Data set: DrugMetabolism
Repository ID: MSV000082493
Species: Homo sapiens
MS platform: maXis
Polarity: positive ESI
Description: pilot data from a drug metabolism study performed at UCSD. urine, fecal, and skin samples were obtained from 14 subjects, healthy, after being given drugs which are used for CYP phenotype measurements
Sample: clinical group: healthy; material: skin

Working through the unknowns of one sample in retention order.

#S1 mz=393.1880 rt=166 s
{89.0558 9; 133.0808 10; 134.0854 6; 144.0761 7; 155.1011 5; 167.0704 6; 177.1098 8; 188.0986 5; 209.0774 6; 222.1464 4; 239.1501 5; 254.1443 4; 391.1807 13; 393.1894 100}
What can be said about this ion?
Tentative composition C21H29O7+. This scan alone may not settle the call.

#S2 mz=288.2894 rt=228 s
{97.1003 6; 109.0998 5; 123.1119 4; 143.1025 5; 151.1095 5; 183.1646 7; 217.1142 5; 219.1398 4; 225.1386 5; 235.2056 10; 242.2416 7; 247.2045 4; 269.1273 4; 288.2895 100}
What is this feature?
Tentative composition C17H38NO2+. This scan alone may not settle the call.

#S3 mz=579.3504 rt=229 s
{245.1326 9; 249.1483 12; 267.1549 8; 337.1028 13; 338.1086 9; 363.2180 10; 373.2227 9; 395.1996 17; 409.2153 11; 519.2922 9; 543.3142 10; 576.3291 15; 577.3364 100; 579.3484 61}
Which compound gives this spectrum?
No annotation.

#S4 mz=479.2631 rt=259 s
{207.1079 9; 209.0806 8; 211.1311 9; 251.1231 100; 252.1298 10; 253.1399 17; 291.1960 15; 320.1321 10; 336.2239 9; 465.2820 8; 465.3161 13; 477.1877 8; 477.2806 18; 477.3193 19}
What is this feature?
[2M+Na]+ of C12H20O4; best candidate, uncertain: Dibutyl maleate, CCCCOC(=O)C=CC(=O)OCCCC. This ion alone may not settle the call.
Assigned peaks: 209.0806 C11H13O4+ | 251.1231 C12H20NaO4+ | 291.1960 C18H27O3+

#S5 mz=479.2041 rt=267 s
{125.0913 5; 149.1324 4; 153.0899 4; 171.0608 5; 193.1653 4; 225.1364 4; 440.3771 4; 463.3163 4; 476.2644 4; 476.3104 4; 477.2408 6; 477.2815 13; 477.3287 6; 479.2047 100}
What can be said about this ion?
Low-mass fragments fit 149.1324 C11H17+.

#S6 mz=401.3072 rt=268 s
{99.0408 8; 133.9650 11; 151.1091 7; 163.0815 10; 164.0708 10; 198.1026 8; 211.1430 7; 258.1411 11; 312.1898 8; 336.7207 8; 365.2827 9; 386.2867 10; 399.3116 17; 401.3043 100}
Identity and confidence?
Tentative composition C26H41O3+. This scan alone may not settle the call.

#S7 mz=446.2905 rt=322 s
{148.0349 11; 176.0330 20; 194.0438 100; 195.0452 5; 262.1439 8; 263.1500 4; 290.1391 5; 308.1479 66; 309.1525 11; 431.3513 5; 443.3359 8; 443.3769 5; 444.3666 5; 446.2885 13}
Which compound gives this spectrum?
Candidate ion formulas, none certain: C26H40NO5+, score 0.43.

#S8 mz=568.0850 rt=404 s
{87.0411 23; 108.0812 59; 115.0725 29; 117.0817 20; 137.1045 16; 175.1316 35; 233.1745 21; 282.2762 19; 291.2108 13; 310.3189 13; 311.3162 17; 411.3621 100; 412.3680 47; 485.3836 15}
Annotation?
Low-mass fragments fit 108.0812 C7H10N+.
